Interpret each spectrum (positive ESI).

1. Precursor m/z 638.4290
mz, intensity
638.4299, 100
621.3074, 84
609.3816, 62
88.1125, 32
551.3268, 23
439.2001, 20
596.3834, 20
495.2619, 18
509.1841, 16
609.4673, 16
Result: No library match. No formula scored well. Losses from the precursor: C3H6 to 596.3834. Small ions: 88.1125 C5H14N+. RT 5.7 min.

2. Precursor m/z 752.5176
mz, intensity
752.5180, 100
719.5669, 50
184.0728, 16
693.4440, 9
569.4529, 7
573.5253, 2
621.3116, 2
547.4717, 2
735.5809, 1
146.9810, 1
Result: Ion formula probably C40H76NNaO8P+. RT 5.7 min.

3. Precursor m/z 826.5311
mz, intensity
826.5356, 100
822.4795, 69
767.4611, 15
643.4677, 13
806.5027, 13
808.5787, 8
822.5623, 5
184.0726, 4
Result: Ion formula C46H78NNaO8P+; adduct and structure open. RT 5.7 min.

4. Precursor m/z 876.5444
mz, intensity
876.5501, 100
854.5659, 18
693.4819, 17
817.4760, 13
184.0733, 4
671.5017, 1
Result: Ion formula probably C50H80NNaO8P+. Likely class: Glycerophospholipids. This scan alone may not settle the call. Estimated probability 0.85. RT 5.8 min.
Annotated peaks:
817.4760: C47H71NaO8P+ (loss of C3H9N)
876.5501: C50H80NNaO8P+ precursor

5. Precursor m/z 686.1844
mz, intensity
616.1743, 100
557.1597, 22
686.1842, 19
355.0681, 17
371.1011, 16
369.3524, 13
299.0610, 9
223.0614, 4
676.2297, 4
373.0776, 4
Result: Reads as siloxane background ion. This scan alone may not settle the call. Estimated probability 0.93. RT 6.1 min.

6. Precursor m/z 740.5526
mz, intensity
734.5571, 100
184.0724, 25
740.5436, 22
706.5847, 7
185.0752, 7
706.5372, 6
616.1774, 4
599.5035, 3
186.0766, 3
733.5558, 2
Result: Ion formula probably C42H79NO7P+. This scan alone may not settle the call. Much of the strong signal is not assigned to this ion. RT 6.1 min.

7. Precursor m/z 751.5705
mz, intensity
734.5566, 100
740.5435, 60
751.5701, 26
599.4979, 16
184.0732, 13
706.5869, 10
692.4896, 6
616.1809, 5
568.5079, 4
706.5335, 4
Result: Ion formula C41H81N2NaO6P+; adduct and structure open. This scan alone may not settle the call. Much of the strong signal is not assigned to this ion. RT 6.1 min.

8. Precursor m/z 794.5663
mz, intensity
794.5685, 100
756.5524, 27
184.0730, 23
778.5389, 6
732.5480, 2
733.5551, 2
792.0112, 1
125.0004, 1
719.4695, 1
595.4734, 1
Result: Ion formula probably C45H81NO8P+. This scan alone may not settle the call. Estimated probability 0.79. RT 6.1 min.
Annotated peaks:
184.0730: C5H15NO4P+
756.5524: C42H79NO8P+ (loss of C3H2)
778.5389: C44H77NO8P+ (loss of CH4)
794.5685: C45H81NO8P+ precursor

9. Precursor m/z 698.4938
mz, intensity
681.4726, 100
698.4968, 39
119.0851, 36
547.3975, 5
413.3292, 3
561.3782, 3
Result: Ion formula probably C42H68NO7+. Estimated probability 0.58. RT 6.1 min.
Annotated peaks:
119.0851: C9H11+
547.3975: C33H55O6+
681.4726: C42H65O7+ (loss of NH3)
698.4968: C42H68NO7+ precursor
Structure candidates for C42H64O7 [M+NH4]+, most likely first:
CCCCCCCCCCCCCCCCCC(=O)OCC(O)C1OC(c2ccc(C)c(C)c2)OC2COC(c3ccc(C)c(C)c3)OC21, p=0.14
other, p=0.86

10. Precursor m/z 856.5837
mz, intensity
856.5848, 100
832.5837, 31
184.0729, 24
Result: Ion formula probably C50H83NO8P+. RT 6.2 min.

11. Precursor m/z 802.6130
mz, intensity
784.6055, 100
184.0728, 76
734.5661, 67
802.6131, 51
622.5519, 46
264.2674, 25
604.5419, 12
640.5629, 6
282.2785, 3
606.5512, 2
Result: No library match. No formula scored well. Losses from the precursor: H2O to 784.6055, C6H12O6 to 622.5519. RT 6.6 min.

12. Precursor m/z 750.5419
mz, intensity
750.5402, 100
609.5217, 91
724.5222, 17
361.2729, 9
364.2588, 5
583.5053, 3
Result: Ion formula C43H77NO7P+; adduct and structure open. RT 6.7 min.

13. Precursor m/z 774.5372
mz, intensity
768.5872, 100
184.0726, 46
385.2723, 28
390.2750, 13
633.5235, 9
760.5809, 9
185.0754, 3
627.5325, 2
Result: Ion formula C45H77NO7P+; adduct and structure open. RT 6.8 min.

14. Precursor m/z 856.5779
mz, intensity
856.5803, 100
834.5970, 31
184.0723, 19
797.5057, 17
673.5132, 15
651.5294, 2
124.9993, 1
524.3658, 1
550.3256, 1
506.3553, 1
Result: Ion formula probably C48H84NNaO8P+. Likely class: Glycerophospholipids. This scan alone may not settle the call. Estimated probability 0.87. RT 6.8 min.
Annotated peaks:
797.5057: C45H75NaO8P+ (loss of C3H9N)
856.5803: C48H84NNaO8P+ precursor

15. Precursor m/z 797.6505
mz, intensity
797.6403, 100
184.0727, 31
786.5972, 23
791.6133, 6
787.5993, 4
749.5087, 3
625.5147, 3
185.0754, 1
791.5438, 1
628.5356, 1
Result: Ion formula C46H90N2O6P+; adduct and structure open. RT 7.1 min.

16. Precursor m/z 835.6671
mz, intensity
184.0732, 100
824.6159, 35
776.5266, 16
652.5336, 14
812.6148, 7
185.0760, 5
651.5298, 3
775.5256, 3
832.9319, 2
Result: A weak lead: SM 44:5;O2, C49H91N2O6P, [M+H]+. Estimated probability 0.69. RT 7.2 min.
Annotated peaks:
184.0732: C5H15NO4P+

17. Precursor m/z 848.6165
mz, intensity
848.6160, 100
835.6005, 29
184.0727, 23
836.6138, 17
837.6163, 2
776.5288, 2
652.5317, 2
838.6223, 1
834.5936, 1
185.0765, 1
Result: Ion formula probably C49H87NO8P+. Estimated probability 0.69. RT 7.2 min.
Annotated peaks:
184.0727: C5H15NO4P+
848.6160: C49H87NO8P+ precursor

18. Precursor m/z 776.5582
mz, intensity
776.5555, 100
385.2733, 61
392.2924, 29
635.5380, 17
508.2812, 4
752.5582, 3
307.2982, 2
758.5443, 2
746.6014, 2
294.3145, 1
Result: A weak lead: PE O-40:7, C45H78NO7P, [M+H]+. Estimated probability 0.51. RT 7.2 min.
Annotated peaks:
508.2812: C27H43NO6P+
635.5380: C43H71O3+
776.5555: C45H79NO7P+ precursor

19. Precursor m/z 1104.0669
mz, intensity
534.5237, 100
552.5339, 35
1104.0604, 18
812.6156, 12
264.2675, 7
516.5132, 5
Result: Ion formula probably C70H139N2O6+. Much of the strong signal is not assigned to this ion. RT 7.2 min.

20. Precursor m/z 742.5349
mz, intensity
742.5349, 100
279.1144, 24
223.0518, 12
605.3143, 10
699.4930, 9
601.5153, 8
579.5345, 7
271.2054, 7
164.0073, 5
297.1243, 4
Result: Ion formula probably C39H78NNaO8P+. Likely class: Glycerophospholipids. Estimated probability 0.56. RT 7.3 min.
Annotated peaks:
164.0073: C2H8NNaO4P+
271.2054: C19H27O+
601.5153: C37H70NaO4+
699.4930: C37H73NaO8P+ (loss of C2H5N)
742.5349: C39H78NNaO8P+ precursor

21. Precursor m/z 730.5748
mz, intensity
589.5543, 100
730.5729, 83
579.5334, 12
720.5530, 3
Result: Ion formula probably C41H81NO7P+. Likely class: Glycerophospholipids. Estimated probability 0.81. RT 7.5 min.
Annotated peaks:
579.5334: C37H71O4+
589.5543: C39H73O3+
730.5729: C41H81NO7P+ precursor

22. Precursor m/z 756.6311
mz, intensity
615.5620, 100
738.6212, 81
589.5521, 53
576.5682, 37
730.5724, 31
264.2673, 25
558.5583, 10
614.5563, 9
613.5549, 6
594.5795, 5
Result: Ion formula C44H86NO8+; adduct and structure open. Likely class: Sphingolipids. Estimated probability 1.00. RT 7.5 min.
Annotated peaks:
264.2673: C18H34N+
558.5583: C38H72NO+
576.5682: C38H74NO2+
589.5521: C39H73O3+
594.5795: C38H76NO3+
613.5549: C41H73O3+
738.6212: C44H84NO7+ (loss of H2O)

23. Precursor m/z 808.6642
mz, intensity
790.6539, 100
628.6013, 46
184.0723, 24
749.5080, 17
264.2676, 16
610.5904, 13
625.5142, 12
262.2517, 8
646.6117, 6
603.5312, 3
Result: A weak lead: HexCer 42:3;O2, C48H89NO8, [M+H]+. Estimated probability 0.59. RT 7.6 min.
Annotated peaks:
184.0723: C9H12O4+•
262.2517: C18H32N+
264.2676: C18H34N+
610.5904: C42H76NO+
628.6013: C42H78NO2+
646.6117: C42H80NO3+
790.6539: C48H88NO7+ (loss of H2O)

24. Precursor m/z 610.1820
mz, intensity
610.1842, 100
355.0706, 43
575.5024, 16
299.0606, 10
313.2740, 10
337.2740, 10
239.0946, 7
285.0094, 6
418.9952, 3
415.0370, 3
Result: Reads as siloxane background ion. Estimated probability 0.95. RT 7.6 min.

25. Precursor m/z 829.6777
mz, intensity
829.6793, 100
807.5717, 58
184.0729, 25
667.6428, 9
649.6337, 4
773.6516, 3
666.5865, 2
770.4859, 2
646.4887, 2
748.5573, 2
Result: Ion formula probably C47H94N2O7P+. RT 7.7 min.

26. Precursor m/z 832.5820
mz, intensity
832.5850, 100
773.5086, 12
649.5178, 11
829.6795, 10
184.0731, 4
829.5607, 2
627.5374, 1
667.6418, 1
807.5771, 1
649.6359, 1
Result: C46H84NNaO8P+; most likely C46H84NO8P as [M+Na]+. No structure assigned. Likely class: Glycerophospholipids. Estimated probability 0.76. RT 7.7 min.
Annotated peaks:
773.5086: C43H75NaO8P+ (loss of C3H9N)
832.5850: C46H84NNaO8P+ precursor

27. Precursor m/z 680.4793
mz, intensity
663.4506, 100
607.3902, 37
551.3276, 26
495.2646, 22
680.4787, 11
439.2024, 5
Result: [M+NH4]+ of C42H63O4P, probably Tris(2,4-di-tert-butylphenyl)phosphate, CC(C)(C)c1ccc(OP(=O)(Oc2ccc(C(C)(C)C)cc2C(C)(C)C)Oc2ccc(C(C)(C)C)cc2C(C)(C)C)c(C(C)(C)C)c1. Likely class: Organic phosphoric acids and derivatives. Estimated probability 0.73. RT 7.7 min.
Annotated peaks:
439.2024: C26H32O4P+
495.2646: C30H40O4P+
551.3276: C34H48O4P+
607.3902: C38H56O4P+ (loss of C4H11N)
663.4506: C42H64O4P+ (loss of NH3)
680.4787: C42H67NO4P+ precursor
Structure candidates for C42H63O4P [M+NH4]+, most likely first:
Tris(2,4-di-tert-butylphenyl)phosphate, CC(C)(C)c1ccc(OP(=O)(Oc2ccc(C(C)(C)C)cc2C(C)(C)C)Oc2ccc(C(C)(C)C)cc2C(C)(C)C)c(C(C)(C)C)c1, p=0.73
tris(3,5-ditert-butylphenyl) phosphate, CC(C)(C)c1cc(OP(=O)(Oc2cc(C(C)(C)C)cc(C(C)(C)C)c2)Oc2cc(C(C)(C)C)cc(C(C)(C)C)c2)cc(C(C)(C)C)c1, p=0.04
other, p=0.23

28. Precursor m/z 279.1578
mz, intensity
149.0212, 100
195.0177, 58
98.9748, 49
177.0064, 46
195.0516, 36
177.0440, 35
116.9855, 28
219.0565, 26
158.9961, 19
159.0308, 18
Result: Ion formula C16H23O4+; adduct and structure open. Much of the strong signal is not assigned to this ion. RT 7.7 min.

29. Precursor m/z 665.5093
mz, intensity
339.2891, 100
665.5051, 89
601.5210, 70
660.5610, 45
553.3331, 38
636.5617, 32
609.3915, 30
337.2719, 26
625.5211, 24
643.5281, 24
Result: Ion formula probably C41H70NaO5+. Estimated probability 0.59. RT 7.7 min.
Annotated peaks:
601.5210: C39H69O4+ (loss of C2HNaO)
625.5211: C41H69O4+ (loss of HNaO)
665.5051: C41H70NaO5+ precursor

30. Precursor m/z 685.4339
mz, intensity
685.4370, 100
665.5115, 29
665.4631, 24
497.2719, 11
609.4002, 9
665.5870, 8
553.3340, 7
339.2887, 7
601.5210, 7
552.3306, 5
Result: Ion formula C42H63NaO4P+; adduct and structure open. This scan alone may not settle the call. RT 7.7 min.

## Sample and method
Species: Mus musculus
Run details: treatment: maternal Mediterranean diet plus BPA; time: 10 months; material: plasma
Dataset: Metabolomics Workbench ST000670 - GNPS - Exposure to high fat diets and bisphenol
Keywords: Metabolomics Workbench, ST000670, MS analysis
